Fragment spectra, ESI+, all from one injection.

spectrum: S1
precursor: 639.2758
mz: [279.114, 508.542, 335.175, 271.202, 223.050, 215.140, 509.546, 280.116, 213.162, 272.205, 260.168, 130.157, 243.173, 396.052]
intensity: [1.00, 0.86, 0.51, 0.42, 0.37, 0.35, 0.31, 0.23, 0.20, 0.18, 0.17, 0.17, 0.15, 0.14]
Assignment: Formula: undetermined. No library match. Eluted at 629 s.

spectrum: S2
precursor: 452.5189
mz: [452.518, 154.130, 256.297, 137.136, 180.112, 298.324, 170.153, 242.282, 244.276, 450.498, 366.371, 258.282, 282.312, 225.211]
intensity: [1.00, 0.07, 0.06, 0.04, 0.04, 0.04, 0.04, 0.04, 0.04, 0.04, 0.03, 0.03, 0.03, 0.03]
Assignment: Ion formula probably C31H66N+. This scan alone may not settle the call. Eluted at 646 s.

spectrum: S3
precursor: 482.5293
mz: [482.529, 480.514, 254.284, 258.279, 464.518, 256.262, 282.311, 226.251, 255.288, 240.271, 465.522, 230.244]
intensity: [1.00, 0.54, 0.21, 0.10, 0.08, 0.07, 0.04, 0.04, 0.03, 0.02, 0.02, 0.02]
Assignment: C32H68NO+; most likely C32H67NO as [M+H]+. No structure assigned. Eluted at 629 s.

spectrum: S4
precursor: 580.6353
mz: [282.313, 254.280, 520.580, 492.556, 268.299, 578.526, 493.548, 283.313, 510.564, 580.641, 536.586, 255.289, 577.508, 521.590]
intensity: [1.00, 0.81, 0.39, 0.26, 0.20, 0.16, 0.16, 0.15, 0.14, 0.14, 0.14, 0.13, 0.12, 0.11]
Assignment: Ion formula probably C39H82NO+. Eluted at 670 s.

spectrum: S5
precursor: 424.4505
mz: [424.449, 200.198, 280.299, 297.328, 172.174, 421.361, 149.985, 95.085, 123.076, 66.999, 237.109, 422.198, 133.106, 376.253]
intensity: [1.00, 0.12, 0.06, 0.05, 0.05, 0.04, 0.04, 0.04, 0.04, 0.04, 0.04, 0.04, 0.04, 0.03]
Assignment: Ion formula probably C28H58NO+. This scan alone may not settle the call. Eluted at 684 s.

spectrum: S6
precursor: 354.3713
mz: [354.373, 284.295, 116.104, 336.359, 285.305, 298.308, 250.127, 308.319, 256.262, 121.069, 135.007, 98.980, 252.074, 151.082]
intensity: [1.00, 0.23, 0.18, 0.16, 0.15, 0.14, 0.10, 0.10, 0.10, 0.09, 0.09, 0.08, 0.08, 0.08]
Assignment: Ion formula probably C23H48NO+. Eluted at 646 s.

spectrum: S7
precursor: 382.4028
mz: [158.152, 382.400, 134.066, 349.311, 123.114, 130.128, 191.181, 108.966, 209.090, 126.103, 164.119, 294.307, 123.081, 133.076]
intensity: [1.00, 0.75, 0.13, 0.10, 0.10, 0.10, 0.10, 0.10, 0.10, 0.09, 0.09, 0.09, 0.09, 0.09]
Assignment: Ion formula probably C25H52NO+. (p = 0.59). Eluted at 643 s.
Peak assignments: 158.152 C9H20NO+; 382.400 precursor

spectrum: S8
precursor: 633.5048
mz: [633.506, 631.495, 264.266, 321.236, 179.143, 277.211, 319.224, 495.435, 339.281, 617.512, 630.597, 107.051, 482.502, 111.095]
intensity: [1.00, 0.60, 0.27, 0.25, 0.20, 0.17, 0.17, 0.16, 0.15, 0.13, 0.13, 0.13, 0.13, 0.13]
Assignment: Ion formula probably C39H69O6+. The call may need more than this one scan. Eluted at 666 s.

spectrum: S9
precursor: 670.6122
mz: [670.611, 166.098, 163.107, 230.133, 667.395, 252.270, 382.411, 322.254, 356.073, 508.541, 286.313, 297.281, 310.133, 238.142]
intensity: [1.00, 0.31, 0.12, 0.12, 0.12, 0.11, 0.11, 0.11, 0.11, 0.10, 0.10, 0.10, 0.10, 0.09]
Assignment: Ion formula probably C42H81NNaO3+. Another ion of the same compound would help confirm this. Eluted at 623 s.

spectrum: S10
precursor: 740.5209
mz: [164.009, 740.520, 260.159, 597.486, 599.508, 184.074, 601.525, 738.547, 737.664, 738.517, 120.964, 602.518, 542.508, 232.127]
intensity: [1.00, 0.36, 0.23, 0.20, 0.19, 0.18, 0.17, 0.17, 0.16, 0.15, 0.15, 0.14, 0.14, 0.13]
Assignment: Ion formula probably C41H75NO8P+. Class: Glycerophospholipids. (p = 0.60). Eluted at 623 s.

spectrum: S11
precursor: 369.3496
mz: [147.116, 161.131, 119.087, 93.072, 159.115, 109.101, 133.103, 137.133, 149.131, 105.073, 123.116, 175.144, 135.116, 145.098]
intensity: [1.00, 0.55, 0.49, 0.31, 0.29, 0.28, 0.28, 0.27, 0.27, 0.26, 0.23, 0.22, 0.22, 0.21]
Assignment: Ion formula C27H45+; adduct and structure open. Eluted at 658 s.

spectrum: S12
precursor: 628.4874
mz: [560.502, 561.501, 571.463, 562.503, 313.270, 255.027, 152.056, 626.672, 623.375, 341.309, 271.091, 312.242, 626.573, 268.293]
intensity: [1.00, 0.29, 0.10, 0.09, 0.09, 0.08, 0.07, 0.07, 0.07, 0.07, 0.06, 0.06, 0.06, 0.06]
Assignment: Formula: undetermined. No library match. Eluted at 681 s.

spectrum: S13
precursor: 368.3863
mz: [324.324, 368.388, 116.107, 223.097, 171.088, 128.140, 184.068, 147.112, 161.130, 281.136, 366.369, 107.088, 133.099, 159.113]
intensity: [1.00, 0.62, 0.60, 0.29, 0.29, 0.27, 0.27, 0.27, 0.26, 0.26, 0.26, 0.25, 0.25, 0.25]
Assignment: Ion formula probably C24H50NO+. Eluted at 625 s.

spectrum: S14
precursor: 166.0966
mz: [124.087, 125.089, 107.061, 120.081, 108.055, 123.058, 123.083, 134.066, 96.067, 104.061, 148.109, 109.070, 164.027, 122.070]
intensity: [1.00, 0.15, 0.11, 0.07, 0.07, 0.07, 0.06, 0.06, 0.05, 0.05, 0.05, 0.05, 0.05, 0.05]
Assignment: C8H12N3O+; most likely C8H11N3O as [M+H]+. No structure assigned. (p = 0.90). Eluted at 680 s.
Peak assignments: 107.061 C6H7N2+ (loss of C2H5NO); 108.055 C5H6N3+ (loss of C3H6O); 122.070 C6H8N3+ (loss of C2H4O); 124.087 C6H10N3+ (loss of C2H2O)
Structure candidates for C8H11N3O [M+H]+, most likely first: CC(=O)Nc1nc(N)ccc1C (in silico): 0.06; CC(=O)Nc1ccc(C)c(N)n1 (in silico): 0.06; CC(=O)Nc1cc(C)cc(N)n1 (in silico): 0.05; none of these: 0.83

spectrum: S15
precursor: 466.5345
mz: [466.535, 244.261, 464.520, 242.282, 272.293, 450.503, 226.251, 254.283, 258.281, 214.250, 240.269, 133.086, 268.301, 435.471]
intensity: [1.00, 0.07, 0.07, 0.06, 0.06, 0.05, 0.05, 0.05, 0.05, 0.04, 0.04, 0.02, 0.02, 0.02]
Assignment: Ion formula probably C32H68N+. This scan alone may not settle the call. Eluted at 678 s.

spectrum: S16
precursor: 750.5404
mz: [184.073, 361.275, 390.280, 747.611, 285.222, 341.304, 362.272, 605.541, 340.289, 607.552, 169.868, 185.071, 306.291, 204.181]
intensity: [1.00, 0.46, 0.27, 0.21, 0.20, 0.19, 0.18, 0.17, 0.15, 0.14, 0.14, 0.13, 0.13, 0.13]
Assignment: Ion formula probably C43H77NO7P+. (p = 0.58). Eluted at 663 s.
Peak assignments: 285.222 C20H29O+; 341.304 C21H41O3+; 390.280 C27H36NO+

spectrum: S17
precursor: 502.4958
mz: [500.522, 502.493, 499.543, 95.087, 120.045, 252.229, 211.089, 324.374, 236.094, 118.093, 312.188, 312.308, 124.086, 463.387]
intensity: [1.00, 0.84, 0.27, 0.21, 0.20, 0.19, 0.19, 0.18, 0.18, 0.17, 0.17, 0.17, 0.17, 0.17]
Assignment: By mass alone: 124.086 C6H10N3+. Formula: undetermined. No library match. Eluted at 644 s.

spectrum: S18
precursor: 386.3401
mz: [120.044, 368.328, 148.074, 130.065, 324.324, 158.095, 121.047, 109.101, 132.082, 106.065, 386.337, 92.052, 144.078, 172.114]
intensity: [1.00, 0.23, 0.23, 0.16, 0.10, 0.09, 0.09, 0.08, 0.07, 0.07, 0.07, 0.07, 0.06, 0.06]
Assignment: Ion formula probably C26H44NO+. (p = 0.83). Eluted at 646 s.
Peak assignments: 106.065 C7H8N+; 109.101 C8H13+; 120.044 C7H6NO+; 130.065 C9H8N+; 148.074 C9H10NO+; 158.095 C11H12N+; 368.328 C26H42N+ (loss of H2O); 386.337 precursor
Structure candidates for C26H43NO [M+H]+, most likely first: 18-(1H-indol-3-yl)octadecan-1-ol, OCCCCCCCCCCCCCCCCCCc1c[nH]c2ccccc12: 0.08; 2-octadecyl-1,2-dihydroindol-3-one, CCCCCCCCCCCCCCCCCCC1Nc2ccccc2C1=O: 0.05; 4-nonadecoxybenzonitrile, CCCCCCCCCCCCCCCCCCCOc1ccc(C#N)cc1 (in silico): 0.04; none of these: 0.83

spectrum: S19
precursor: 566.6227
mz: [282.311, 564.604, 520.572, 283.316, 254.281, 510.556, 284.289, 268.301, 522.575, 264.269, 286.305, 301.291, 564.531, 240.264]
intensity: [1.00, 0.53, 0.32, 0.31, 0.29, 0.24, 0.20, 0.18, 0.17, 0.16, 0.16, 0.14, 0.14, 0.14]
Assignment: Ion formula probably C38H80NO+. This scan alone may not settle the call. Much of the strong signal is not assigned to this ion. Eluted at 668 s.

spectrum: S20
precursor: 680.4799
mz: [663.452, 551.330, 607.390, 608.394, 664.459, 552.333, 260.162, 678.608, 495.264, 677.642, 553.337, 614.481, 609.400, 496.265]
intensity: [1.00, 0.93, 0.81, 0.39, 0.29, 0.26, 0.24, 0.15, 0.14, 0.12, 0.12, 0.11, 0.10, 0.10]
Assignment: Likely Tris(2,4-di-tert-butylphenyl)phosphate, CC(C)(C)c1ccc(OP(=O)(Oc2ccc(C(C)(C)C)cc2C(C)(C)C)Oc2ccc(C(C)(C)C)cc2C(C)(C)C)c(C(C)(C)C)c1 (C42H63O4P, [M+NH4]+). Class: Organic phosphoric acids and derivatives. This scan alone may not settle the call. (p = 0.74). Eluted at 683 s.
Peak assignments: 495.264 C30H40O4P+; 551.330 C34H48O4P+; 607.390 C38H56O4P+ (loss of C4H11N); 663.452 C42H64O4P+ (loss of NH3); 664.459 C42H65O4P+•
Structure candidates for C42H63O4P [M+NH4]+, most likely first: Tris(2,4-di-tert-butylphenyl)phosphate, CC(C)(C)c1ccc(OP(=O)(Oc2ccc(C(C)(C)C)cc2C(C)(C)C)Oc2ccc(C(C)(C)C)cc2C(C)(C)C)c(C(C)(C)C)c1: 0.74; none of these: 0.26

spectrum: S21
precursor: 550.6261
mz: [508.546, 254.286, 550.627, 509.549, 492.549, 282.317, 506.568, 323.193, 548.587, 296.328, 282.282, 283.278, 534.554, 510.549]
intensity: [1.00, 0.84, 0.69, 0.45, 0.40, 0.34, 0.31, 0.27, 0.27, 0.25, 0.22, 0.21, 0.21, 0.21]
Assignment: Ion formula probably C38H80N+. Much of the strong signal is not assigned to this ion. Eluted at 613 s.

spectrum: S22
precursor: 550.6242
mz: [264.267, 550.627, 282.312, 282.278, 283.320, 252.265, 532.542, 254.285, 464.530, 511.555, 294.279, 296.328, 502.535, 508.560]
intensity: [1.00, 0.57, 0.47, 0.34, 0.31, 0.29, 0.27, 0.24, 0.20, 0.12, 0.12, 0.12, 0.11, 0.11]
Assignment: Ion formula probably C38H80N+. Eluted at 659 s.

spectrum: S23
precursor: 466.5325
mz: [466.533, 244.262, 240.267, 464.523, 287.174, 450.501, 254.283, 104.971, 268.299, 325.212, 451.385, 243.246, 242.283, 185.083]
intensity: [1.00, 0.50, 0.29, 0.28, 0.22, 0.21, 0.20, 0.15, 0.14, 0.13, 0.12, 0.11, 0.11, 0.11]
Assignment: Ion formula probably C32H68N+. Eluted at 644 s.

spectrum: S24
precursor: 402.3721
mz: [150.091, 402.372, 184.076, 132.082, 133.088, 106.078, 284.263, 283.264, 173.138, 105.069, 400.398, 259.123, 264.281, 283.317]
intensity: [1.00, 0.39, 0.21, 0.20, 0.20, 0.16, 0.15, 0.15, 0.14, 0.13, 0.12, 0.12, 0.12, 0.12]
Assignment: Ion formula probably C27H48NO+. This scan alone may not settle the call. (p = 0.82). Eluted at 615 s.
Peak assignments: 105.069 C8H9+; 106.078 C8H10+•; 150.091 C9H12NO+; 402.372 precursor

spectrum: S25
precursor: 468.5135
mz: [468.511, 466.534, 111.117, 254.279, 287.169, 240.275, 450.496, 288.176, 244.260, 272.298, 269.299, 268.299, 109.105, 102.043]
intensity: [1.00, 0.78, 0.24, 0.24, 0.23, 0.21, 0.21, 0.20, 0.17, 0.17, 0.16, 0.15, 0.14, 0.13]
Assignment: By mass alone: 111.117 C8H15+. Formula: undetermined. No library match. Eluted at 653 s.

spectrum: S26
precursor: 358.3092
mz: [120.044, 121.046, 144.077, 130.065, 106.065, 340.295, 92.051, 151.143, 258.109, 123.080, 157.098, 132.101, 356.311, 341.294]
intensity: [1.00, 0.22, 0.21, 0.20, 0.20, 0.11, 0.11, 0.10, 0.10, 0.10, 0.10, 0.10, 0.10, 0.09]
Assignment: Ion formula probably C24H40NO+. (p = 0.86). Eluted at 614 s.
Peak assignments: 106.065 C7H8N+; 120.044 C7H6NO+; 123.080 C8H11O+; 130.065 C9H8N+

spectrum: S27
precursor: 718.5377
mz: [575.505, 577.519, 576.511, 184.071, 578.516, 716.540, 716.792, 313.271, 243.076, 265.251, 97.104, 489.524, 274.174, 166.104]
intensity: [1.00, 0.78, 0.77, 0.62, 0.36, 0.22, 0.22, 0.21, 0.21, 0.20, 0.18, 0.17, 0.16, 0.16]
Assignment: Ion formula probably C39H77NO8P+. (p = 0.58). Eluted at 651 s.
Peak assignments: 243.076 C11H16O4P+; 265.251 C18H33O+; 313.271 C19H37O3+; 575.505 C37H67O4+; 576.511 C33H71NO4P+; 577.519 C37H69O4+

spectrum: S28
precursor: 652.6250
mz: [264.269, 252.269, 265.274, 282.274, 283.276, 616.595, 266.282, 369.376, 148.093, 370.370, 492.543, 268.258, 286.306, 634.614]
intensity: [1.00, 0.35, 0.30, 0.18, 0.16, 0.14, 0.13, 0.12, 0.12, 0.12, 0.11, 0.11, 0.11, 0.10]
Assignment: Ion formula probably C41H82NO4+. This scan alone may not settle the call. (p = 0.84). Eluted at 648 s.
Peak assignments: 252.269 C17H34N+; 264.269 C18H34N+; 266.282 C18H36N+; 634.614 C41H80NO3+ (loss of H2O)

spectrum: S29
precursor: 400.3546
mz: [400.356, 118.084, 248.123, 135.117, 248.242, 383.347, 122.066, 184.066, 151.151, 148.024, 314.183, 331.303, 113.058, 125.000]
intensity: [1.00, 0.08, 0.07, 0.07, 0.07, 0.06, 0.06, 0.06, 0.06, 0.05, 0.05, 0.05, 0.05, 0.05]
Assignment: Ion formula probably C27H46NO+. This scan alone may not settle the call. Eluted at 657 s.

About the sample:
Sample origin: Homo sapiens
Mass spectrometer: maXis
Dose: pH 8
Treatment: culture in medium at set pH
Material: cystic fibrosis sputum
Clinical group: cystic fibrosis
Data set: WinCF pH Experiment Dec 2015
